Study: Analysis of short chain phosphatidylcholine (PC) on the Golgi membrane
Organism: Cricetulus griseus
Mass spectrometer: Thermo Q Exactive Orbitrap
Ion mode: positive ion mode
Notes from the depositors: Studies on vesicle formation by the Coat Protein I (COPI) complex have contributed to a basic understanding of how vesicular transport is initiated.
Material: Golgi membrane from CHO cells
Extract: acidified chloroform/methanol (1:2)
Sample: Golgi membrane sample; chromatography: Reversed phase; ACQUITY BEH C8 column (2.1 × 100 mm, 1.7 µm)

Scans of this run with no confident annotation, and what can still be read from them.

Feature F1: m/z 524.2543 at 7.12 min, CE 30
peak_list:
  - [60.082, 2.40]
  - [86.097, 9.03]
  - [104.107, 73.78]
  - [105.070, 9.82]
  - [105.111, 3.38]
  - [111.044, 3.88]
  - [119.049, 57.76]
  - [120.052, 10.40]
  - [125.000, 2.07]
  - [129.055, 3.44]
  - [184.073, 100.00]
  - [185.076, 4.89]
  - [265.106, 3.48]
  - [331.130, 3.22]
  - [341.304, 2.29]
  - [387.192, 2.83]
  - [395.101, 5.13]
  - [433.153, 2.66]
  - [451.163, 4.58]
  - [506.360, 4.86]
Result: Fragments with one fitting formula: 105.070 C8H9+, 104.107 C5H14NO+, 86.097 C5H12N+. Often a marker: 104.107 (choline); isomers are possible. No confident formula. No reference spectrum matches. The spectrum may be mixed.

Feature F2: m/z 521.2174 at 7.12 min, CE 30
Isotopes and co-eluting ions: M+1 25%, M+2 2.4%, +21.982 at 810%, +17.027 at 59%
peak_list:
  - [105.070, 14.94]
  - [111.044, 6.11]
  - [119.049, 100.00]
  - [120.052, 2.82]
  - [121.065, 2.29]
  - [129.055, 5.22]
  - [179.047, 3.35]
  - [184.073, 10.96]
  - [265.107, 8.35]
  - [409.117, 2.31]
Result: Fragments with one fitting formula: 129.055 C6H9O3+, 111.044 C6H7O2+, 105.070 C8H9+. No confident formula. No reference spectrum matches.

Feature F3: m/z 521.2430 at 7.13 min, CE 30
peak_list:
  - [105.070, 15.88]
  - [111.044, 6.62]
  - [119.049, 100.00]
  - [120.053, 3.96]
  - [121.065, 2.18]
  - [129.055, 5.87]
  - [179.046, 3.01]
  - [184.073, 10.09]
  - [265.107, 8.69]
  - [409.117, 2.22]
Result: Fragments with one fitting formula: 129.055 C6H9O3+, 111.044 C6H7O2+, 105.070 C8H9+. No confident formula. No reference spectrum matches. The spectrum may be mixed.

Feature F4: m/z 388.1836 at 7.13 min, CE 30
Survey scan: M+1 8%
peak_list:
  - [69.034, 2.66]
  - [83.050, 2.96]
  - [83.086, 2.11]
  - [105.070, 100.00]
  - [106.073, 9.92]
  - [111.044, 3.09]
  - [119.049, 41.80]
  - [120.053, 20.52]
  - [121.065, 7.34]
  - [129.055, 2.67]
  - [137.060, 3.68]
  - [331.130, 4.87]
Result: Fragments with one fitting formula: 121.065 C8H9O+, 105.070 C8H9+. Candidate ion formulas, none certain: C18H27N3NaO5+ (score 0.08, explains 90%). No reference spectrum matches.

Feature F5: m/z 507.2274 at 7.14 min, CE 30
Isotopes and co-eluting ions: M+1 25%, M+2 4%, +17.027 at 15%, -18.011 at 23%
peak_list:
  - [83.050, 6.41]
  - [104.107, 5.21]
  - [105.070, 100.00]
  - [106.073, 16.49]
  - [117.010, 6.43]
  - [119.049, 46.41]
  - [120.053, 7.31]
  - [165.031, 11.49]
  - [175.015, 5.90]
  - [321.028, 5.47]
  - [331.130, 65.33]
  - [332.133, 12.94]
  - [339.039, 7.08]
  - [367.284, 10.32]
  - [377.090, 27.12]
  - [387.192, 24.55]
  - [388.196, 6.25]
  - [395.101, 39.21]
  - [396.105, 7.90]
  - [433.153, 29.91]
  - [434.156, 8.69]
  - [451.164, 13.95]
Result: Fragments with one fitting formula: 105.070 C8H9+, 104.107 C5H14NO+, 83.050 C5H7O+. No confident formula. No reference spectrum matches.

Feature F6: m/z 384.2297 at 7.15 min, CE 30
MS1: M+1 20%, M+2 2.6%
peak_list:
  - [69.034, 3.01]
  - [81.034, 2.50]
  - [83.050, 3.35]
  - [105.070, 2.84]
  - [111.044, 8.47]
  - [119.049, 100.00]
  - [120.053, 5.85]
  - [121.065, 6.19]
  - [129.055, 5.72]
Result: Candidate ion formulas, none certain: C20H35NO4P+ (score 0.57, explains 82%). Under C20H35NO4P+: peaks explained: 121.065 C8H9O+, 119.049 C8H7O+. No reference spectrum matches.

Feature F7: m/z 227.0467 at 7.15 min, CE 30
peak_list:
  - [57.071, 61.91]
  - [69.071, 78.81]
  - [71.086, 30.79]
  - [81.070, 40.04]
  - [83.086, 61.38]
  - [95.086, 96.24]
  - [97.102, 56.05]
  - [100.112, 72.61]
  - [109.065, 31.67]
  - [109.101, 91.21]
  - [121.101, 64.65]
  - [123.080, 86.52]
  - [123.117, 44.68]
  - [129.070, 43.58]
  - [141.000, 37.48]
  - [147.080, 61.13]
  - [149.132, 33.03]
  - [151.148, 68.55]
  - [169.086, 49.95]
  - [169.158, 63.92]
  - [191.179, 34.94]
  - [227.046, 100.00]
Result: Mass differences fit HPO3 to 147.080, H3PO4 to 129.070. Fragments with one fitting formula: 129.070 C10H9+, 123.080 C8H11O+, 109.065 C7H9O+, 95.086 C7H11+, 83.086 C6H11+, 81.070 C6H9+, 69.071 C5H9+. No confident formula. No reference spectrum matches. The spectrum may be mixed.

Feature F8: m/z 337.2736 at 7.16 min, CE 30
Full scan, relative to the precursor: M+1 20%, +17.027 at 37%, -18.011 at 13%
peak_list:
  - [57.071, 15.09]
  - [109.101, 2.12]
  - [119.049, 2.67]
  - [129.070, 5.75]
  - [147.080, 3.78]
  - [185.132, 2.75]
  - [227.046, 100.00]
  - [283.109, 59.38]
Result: Best ion formula, uncertain: C21H37O3+. This spectrum alone may not be enough to confirm it. Some main peaks are unassigned, so the spectrum may be mixed.
